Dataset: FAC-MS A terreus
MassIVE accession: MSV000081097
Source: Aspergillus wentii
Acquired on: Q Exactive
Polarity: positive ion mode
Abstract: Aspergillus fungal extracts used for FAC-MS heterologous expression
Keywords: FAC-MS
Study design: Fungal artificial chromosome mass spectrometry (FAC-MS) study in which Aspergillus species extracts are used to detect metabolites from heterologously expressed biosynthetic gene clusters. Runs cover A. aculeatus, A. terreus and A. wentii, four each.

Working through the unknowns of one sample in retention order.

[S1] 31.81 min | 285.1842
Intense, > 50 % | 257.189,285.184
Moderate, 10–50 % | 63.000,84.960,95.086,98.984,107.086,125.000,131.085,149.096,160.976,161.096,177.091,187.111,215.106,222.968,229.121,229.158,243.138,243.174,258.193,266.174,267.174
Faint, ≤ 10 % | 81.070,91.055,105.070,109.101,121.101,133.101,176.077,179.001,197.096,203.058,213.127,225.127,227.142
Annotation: By mass alone: 149.096 C10H13O+, 133.101 C10H13+, 131.085 C10H11+, 109.101 C8H13+, 107.086 C8H11+, 105.070 C8H9+, 91.055 C7H7+.

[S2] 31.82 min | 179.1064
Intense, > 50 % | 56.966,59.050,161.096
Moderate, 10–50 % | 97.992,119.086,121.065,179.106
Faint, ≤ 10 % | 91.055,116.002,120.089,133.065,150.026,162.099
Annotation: By mass alone: 121.065 C8H9O+, 119.086 C9H11+.

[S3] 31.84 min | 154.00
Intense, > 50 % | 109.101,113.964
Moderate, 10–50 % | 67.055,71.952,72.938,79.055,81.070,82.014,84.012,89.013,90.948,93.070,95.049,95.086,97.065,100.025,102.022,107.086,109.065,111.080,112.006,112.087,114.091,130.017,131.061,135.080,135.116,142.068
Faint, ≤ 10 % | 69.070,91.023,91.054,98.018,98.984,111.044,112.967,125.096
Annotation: No confident match or formula.

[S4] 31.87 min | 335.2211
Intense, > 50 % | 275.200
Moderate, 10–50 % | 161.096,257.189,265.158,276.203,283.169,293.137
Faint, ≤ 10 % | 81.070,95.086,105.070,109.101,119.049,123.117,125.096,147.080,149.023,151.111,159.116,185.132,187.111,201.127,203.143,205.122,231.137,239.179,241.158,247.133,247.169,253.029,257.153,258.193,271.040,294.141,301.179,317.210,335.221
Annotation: By mass alone: 151.111 C10H15O+, 105.070 C8H9+.

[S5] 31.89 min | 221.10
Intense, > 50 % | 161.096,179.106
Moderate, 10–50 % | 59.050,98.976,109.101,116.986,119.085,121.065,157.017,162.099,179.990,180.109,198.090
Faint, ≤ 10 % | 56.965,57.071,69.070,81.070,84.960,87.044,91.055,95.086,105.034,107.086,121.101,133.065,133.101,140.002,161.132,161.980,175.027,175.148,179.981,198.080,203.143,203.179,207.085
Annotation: By mass alone: 161.132 C12H17+, 133.101 C10H13+, 121.065 C8H9O+, 119.085 C9H11+, 109.101 C8H13+, 95.086 C7H11+.

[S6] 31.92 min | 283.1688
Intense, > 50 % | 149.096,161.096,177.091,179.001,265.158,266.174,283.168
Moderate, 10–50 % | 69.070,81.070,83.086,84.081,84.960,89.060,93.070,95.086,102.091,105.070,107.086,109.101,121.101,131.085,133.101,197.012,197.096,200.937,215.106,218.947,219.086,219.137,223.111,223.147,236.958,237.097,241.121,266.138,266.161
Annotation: By mass alone: 149.096 C10H13O+, 133.101 C10H13+, 131.085 C10H11+, 109.101 C8H13+, 107.086 C8H11+, 105.070 C8H9+, 102.091 C5H12NO+, 95.086 C7H11+, 93.070 C7H9+.

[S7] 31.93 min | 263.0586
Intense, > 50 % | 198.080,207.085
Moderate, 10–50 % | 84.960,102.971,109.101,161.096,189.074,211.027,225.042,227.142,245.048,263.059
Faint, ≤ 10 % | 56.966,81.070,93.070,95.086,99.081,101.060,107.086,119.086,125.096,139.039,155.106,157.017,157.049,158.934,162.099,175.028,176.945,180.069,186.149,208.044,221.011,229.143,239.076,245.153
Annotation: By mass alone: 157.049 C7H9O4+, 155.106 C9H15O2+, 139.039 C7H7O3+, 125.096 C8H13O+, 109.101 C8H13+, 107.086 C8H11+, 101.060 C5H9O2+, 95.086 C7H11+.

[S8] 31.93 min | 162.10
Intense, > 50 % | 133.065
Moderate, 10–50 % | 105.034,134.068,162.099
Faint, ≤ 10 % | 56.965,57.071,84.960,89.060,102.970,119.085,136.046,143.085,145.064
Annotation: Ion formula probably C11H13O+. What was isolated is the M+1 isotope of that ion.

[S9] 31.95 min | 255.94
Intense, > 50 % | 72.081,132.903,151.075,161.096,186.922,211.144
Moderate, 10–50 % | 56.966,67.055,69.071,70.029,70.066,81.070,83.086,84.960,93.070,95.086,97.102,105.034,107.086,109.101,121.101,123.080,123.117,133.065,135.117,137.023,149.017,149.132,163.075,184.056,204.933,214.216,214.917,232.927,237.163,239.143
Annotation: No confident match or formula.

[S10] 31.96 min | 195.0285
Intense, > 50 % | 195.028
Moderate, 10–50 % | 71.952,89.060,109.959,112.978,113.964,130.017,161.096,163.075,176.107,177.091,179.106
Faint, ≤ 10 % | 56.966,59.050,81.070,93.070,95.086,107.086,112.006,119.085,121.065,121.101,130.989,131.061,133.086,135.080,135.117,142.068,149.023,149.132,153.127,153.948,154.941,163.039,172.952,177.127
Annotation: No confident match or formula.

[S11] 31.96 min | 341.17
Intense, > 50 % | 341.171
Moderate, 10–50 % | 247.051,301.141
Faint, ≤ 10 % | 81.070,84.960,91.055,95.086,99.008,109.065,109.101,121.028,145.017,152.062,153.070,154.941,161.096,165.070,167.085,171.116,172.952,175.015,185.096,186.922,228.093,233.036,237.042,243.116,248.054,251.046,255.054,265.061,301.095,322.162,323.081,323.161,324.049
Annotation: Likely calcium adduct ion: CaC13H33O5S+.

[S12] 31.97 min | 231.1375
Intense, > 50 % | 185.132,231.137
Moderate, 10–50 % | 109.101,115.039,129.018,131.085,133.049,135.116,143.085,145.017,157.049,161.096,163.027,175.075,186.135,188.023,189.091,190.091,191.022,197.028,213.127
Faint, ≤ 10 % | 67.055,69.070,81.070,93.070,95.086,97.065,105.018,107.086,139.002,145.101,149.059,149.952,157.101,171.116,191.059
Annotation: By mass alone: 171.116 C13H15+, 157.101 C12H13+, 145.101 C11H13+, 143.085 C11H11+, 135.116 C10H15+, 131.085 C10H11+, 109.101 C8H13+, 107.086 C8H11+, 97.065 C6H9O+, 95.086 C7H11+, 93.070 C7H9+.

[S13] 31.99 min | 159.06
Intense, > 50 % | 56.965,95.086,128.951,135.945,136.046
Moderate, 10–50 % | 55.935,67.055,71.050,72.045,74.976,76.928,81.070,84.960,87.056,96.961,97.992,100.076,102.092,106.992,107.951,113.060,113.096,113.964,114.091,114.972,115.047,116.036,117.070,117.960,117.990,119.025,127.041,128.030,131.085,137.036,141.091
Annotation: By mass alone: 100.076 C5H10NO+.

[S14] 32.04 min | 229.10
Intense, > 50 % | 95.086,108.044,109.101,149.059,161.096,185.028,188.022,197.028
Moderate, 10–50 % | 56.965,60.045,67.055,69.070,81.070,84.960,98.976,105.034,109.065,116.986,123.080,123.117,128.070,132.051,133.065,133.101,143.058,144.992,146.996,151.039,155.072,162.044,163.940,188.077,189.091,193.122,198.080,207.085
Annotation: By mass alone: 133.101 C10H13+, 128.070 C6H10NO2+, 123.117 C9H15+, 123.080 C8H11O+, 109.101 C8H13+, 109.065 C7H9O+, 108.044 C6H6NO+, 95.086 C7H11+.

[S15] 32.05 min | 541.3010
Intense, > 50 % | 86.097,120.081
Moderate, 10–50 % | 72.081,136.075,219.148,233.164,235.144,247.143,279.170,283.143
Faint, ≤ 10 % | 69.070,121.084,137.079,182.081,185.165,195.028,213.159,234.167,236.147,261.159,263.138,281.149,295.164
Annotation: By mass alone: 136.075 C8H10NO+, 120.081 C8H10N+.

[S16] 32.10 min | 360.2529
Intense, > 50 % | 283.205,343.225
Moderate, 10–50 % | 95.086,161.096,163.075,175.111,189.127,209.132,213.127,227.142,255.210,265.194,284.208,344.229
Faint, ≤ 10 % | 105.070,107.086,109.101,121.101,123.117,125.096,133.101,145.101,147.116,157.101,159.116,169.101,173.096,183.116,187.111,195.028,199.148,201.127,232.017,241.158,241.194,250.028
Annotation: By mass alone: 173.096 C12H13O+, 159.116 C12H15+, 133.101 C10H13+, 123.117 C9H15+, 109.101 C8H13+, 107.086 C8H11+, 95.086 C7H11+.
